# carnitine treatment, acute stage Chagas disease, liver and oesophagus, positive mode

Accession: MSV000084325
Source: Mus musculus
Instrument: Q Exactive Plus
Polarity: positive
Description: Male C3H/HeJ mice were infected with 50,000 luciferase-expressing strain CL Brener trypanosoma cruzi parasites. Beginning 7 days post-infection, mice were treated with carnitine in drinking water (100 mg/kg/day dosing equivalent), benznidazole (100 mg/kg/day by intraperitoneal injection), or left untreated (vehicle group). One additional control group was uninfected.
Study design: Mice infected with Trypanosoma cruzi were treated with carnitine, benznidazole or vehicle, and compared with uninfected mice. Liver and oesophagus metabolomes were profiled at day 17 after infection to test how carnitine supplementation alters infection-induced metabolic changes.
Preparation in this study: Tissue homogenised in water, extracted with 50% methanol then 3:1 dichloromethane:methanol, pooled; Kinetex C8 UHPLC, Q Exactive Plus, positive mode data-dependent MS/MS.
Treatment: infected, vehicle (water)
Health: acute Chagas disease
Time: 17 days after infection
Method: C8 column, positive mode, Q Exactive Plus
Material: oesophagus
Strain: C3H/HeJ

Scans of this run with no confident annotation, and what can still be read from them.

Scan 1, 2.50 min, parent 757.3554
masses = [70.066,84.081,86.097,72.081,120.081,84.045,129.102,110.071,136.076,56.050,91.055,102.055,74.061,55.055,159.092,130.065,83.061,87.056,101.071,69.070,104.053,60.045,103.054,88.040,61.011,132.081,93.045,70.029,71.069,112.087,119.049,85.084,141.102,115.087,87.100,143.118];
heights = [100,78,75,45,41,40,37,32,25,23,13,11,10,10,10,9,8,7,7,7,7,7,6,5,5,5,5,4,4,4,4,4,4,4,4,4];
Small ions: 159.092 C10H11N2+, 130.065 C9H8N+, 120.081 C8H10N+, 110.071 C5H8N3+, 103.054 C8H7+, 102.055 C4H8NO2+, 101.071 C4H9N2O+, 91.055 C7H7+, 88.040 C3H6NO2+, 87.056 C3H7N2O+, 86.097 C5H12N+, 84.081 C5H10N+, 84.045 C4H6NO+, 83.061 C4H7N2+, 74.061 C3H8NO+, 72.081 C4H10N+, 70.066 C4H8N+, 69.070 C5H9+, 60.045 C2H6NO+, 56.050 C3H6N+, 55.055 C4H7+. No formula scored well. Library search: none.

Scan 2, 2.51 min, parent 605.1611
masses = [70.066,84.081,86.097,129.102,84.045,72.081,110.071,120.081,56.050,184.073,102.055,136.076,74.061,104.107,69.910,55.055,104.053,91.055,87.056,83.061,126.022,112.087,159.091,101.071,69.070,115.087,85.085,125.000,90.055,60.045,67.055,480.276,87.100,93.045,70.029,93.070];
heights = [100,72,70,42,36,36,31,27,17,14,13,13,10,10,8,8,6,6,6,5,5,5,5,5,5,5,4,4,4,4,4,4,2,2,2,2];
Small ions: 120.081 C8H10N+, 112.087 C5H10N3+, 110.071 C5H8N3+, 104.107 C5H14NO+, 102.055 C4H8NO2+, 101.071 C4H9N2O+, 91.055 C7H7+, 87.056 C3H7N2O+, 86.097 C5H12N+, 84.081 C5H10N+, 84.045 C4H6NO+, 83.061 C4H7N2+, 74.061 C3H8NO+, 72.081 C4H10N+, 70.066 C4H8N+, 56.050 C3H6N+, 55.055 C4H7+. Tentative formulas, best first: C27H29N2O14+ 0.30. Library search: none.

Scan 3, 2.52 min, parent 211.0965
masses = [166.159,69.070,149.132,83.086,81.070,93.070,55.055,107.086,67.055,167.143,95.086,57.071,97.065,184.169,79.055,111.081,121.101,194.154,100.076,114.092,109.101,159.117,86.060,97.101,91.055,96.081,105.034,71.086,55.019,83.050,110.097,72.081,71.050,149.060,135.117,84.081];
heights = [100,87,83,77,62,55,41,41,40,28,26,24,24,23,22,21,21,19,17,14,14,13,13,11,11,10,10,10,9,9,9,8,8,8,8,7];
Best ion formula, uncertain: C11H15O4+.
Assigned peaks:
  149.060 C9H9O2+ loss of C2H6O2
  121.101 C9H13+ loss of C2H2O4
  111.081 C7H11O+
  109.101 C8H13+
  107.086 C8H11+
  105.034 C7H5O+
  97.101 C7H13+
  97.065 C6H9O+
  95.086 C7H11+
  93.070 C7H9+
  91.055 C7H7+
  83.086 C6H11+
  83.050 C5H7O+
  81.070 C6H9+
  79.055 C6H7+
  71.086 C5H11+
  71.050 C4H7O+
  69.070 C5H9+
  67.055 C5H7+
  57.071 C4H9+
  55.055 C4H7+
  55.019 C3H3O+

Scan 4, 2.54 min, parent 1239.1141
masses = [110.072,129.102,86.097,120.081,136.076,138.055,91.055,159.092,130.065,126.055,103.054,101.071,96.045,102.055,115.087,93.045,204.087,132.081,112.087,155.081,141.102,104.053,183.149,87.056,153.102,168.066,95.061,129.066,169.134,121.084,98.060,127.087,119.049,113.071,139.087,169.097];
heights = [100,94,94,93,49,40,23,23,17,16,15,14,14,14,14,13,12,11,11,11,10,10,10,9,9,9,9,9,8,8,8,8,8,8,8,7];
Small ions: 159.092 C10H11N2+, 132.081 C9H10N+, 130.065 C9H8N+, 129.066 C5H9N2O2+, 120.081 C8H10N+, 115.087 C5H11N2O+, 113.071 C5H9N2O+, 112.087 C5H10N3+, 110.072 C5H8N3+, 103.054 C8H7+, 102.055 C4H8NO2+, 101.071 C4H9N2O+, 98.060 C5H8NO+, 96.045 C5H6NO+, 95.061 C5H7N2+, 93.045 C5H5N2+, 91.055 C7H7+, 87.056 C3H7N2O+, 86.097 C5H12N+. No formula scored well. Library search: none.

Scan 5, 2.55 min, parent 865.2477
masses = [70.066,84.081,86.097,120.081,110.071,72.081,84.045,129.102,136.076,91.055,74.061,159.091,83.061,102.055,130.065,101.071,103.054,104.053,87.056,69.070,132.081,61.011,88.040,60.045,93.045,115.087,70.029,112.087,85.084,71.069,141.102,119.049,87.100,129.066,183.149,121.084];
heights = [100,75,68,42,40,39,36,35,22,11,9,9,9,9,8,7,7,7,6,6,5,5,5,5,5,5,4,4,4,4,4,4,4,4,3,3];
Small ions: 159.091 C10H11N2+, 132.081 C9H10N+, 130.065 C9H8N+, 120.081 C8H10N+, 110.071 C5H8N3+, 103.054 C8H7+, 102.055 C4H8NO2+, 101.071 C4H9N2O+, 91.055 C7H7+, 88.040 C3H6NO2+, 87.056 C3H7N2O+, 86.097 C5H12N+, 84.081 C5H10N+, 84.045 C4H6NO+, 83.061 C4H7N2+, 74.061 C3H8NO+, 72.081 C4H10N+, 70.066 C4H8N+, 69.070 C5H9+. No formula scored well. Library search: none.

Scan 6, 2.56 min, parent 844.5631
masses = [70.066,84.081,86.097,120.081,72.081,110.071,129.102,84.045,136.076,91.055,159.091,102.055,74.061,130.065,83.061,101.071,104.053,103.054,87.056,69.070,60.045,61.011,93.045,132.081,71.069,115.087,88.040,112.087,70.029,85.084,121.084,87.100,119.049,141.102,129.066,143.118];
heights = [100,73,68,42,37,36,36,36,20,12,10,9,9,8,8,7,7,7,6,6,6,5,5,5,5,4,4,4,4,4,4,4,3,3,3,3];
Small ions: 159.091 C10H11N2+, 130.065 C9H8N+, 120.081 C8H10N+, 110.071 C5H8N3+, 103.054 C8H7+, 102.055 C4H8NO2+, 101.071 C4H9N2O+, 91.055 C7H7+, 87.056 C3H7N2O+, 86.097 C5H12N+, 84.081 C5H10N+, 84.045 C4H6NO+, 83.061 C4H7N2+, 74.061 C3H8NO+, 72.081 C4H10N+, 70.066 C4H8N+, 69.070 C5H9+, 60.045 C2H6NO+. No formula scored well. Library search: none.

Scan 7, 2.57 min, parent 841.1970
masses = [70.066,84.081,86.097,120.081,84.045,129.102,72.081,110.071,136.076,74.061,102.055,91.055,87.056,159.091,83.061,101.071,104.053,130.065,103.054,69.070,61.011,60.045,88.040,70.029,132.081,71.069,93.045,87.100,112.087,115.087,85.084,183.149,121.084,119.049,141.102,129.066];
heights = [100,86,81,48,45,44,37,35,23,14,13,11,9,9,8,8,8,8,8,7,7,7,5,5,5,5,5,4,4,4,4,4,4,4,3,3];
Small ions: 159.091 C10H11N2+, 130.065 C9H8N+, 120.081 C8H10N+, 110.071 C5H8N3+, 103.054 C8H7+, 102.055 C4H8NO2+, 101.071 C4H9N2O+, 91.055 C7H7+, 88.040 C3H6NO2+, 87.056 C3H7N2O+, 86.097 C5H12N+, 84.081 C5H10N+, 84.045 C4H6NO+, 83.061 C4H7N2+, 74.061 C3H8NO+, 72.081 C4H10N+, 70.066 C4H8N+, 70.029 C3H4NO+, 69.070 C5H9+, 60.045 C2H6NO+. No formula scored well. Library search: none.

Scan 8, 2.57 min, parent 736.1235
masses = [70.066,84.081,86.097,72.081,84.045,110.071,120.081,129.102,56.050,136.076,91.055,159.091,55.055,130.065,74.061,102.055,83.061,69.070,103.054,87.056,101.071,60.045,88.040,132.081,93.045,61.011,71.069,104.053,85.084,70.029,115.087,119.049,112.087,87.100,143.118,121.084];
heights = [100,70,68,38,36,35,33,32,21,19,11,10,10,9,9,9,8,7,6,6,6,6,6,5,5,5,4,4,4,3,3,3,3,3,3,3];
Small ions: 159.091 C10H11N2+, 132.081 C9H10N+, 130.065 C9H8N+, 120.081 C8H10N+, 110.071 C5H8N3+, 103.054 C8H7+, 102.055 C4H8NO2+, 101.071 C4H9N2O+, 91.055 C7H7+, 88.040 C3H6NO2+, 87.056 C3H7N2O+, 86.097 C5H12N+, 84.081 C5H10N+, 84.045 C4H6NO+, 83.061 C4H7N2+, 74.061 C3H8NO+, 72.081 C4H10N+, 70.066 C4H8N+, 69.070 C5H9+, 60.045 C2H6NO+, 56.050 C3H6N+, 55.055 C4H7+. No formula scored well. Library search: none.

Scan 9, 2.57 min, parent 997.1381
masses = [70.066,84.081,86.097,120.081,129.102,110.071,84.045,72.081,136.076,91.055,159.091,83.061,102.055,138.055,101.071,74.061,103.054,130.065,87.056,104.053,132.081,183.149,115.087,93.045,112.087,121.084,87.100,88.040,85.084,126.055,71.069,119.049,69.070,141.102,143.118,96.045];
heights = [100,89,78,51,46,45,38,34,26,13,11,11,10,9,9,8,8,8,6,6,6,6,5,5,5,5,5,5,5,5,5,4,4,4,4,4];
Small ions: 159.091 C10H11N2+, 132.081 C9H10N+, 130.065 C9H8N+, 120.081 C8H10N+, 115.087 C5H11N2O+, 112.087 C5H10N3+, 110.071 C5H8N3+, 103.054 C8H7+, 102.055 C4H8NO2+, 101.071 C4H9N2O+, 93.045 C5H5N2+, 91.055 C7H7+, 87.056 C3H7N2O+, 86.097 C5H12N+, 84.081 C5H10N+, 84.045 C4H6NO+, 83.061 C4H7N2+, 74.061 C3H8NO+, 72.081 C4H10N+, 70.066 C4H8N+. No formula scored well. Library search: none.

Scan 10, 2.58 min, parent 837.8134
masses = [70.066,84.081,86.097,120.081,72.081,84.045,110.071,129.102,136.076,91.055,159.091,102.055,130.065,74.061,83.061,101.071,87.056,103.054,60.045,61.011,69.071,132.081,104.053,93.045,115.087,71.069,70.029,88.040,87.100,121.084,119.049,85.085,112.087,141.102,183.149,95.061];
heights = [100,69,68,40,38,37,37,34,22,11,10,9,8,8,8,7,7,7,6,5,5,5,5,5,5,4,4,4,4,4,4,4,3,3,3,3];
Small ions: 159.091 C10H11N2+, 132.081 C9H10N+, 130.065 C9H8N+, 120.081 C8H10N+, 110.071 C5H8N3+, 103.054 C8H7+, 102.055 C4H8NO2+, 101.071 C4H9N2O+, 91.055 C7H7+, 87.056 C3H7N2O+, 86.097 C5H12N+, 84.081 C5H10N+, 84.045 C4H6NO+, 83.061 C4H7N2+, 74.061 C3H8NO+, 72.081 C4H10N+, 70.066 C4H8N+, 69.071 C5H9+, 60.045 C2H6NO+. No formula scored well. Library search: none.

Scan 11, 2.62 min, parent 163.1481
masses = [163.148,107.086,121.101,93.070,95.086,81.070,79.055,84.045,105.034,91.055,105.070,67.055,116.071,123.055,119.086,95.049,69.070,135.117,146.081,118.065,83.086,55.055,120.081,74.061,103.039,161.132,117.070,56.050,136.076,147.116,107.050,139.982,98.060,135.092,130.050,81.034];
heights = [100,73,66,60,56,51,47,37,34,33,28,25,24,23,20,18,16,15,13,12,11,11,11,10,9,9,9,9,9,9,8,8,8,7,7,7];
Neutral losses: C2H4 to 135.117, C3H6 to 121.101, C4H8 to 107.086, C5H8 to 95.086. Small ions: 161.132 C12H17+, 147.116 C11H15+, 135.117 C10H15+, 121.101 C9H13+, 119.086 C9H11+, 107.086 C8H11+, 105.070 C8H9+, 95.086 C7H11+, 93.070 C7H9+, 91.055 C7H7+, 83.086 C6H11+, 81.070 C6H9+, 79.055 C6H7+, 69.070 C5H9+, 67.055 C5H7+, 55.055 C4H7+. No formula scored well. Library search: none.

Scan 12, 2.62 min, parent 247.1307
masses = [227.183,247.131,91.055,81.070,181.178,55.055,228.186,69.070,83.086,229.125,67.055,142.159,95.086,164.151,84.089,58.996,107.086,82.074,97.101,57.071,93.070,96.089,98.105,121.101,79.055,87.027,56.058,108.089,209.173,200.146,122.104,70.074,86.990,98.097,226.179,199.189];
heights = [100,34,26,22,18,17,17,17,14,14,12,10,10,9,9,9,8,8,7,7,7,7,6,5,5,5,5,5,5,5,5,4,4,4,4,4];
Composition C13H20NaO3+; not identified further. Another ion of the same compound would help confirm this.

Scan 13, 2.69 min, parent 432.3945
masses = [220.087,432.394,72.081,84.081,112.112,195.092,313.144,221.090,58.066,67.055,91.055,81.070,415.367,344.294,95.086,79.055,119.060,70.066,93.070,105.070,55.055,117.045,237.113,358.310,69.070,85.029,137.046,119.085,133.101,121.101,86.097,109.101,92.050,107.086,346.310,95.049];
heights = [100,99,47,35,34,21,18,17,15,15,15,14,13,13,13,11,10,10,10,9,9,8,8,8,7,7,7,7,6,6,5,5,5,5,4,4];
Ion C27H50N3O+, likely [M+H]+ of C27H49N3O; structure open.
Assigned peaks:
  432.394 precursor
  415.367 C27H47N2O+ loss of NH3
  358.310 C24H40NO+ loss of C3H10N2
  346.310 C23H40NO+ loss of C4H10N2
  344.294 C23H38NO+ loss of C4H12N2
  133.101 C10H13+
  121.101 C9H13+
  119.085 C9H11+
  119.060 C7H7N2+
  117.045 C7H5N2+
  112.112 C7H14N+
  109.101 C8H13+
  107.086 C8H11+
  105.070 C8H9+
  95.086 C7H11+
  95.049 C6H7O+
  93.070 C7H9+
  92.050 C6H6N+
  91.055 C7H7+
  86.097 C5H12N+
  84.081 C5H10N+
  81.070 C6H9+
  79.055 C6H7+
  72.081 C4H10N+
  70.066 C4H8N+
  69.070 C5H9+
  67.055 C5H7+
  58.066 C3H8N+
  55.055 C4H7+

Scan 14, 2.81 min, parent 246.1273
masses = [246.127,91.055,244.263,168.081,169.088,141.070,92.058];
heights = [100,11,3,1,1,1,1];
Best ion formula, uncertain: C18H16N+.
Assigned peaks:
  246.127 precursor
  168.081 C12H10N+ loss of C6H6
  141.070 C11H9+
  91.055 C7H7+

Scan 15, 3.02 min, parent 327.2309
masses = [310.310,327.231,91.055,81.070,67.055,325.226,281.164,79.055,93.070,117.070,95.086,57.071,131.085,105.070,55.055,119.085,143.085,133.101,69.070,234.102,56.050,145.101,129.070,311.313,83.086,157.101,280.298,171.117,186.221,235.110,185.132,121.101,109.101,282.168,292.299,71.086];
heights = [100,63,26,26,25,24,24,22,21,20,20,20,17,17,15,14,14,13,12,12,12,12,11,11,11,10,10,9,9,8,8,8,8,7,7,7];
Best ion formula, uncertain: C22H31O2+.
Assigned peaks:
  327.231 precursor
  185.132 C14H17+
  171.117 C13H15+
  157.101 C12H13+
  145.101 C11H13+
  143.085 C11H11+
  133.101 C10H13+
  131.085 C10H11+
  129.070 C10H9+
  121.101 C9H13+
  119.085 C9H11+
  117.070 C9H9+
  109.101 C8H13+
  105.070 C8H9+
  95.086 C7H11+
  93.070 C7H9+
  91.055 C7H7+
  83.086 C6H11+
  81.070 C6H9+
  79.055 C6H7+
  71.086 C5H11+
  69.070 C5H9+
  67.055 C5H7+
  57.071 C4H9+
  55.055 C4H7+
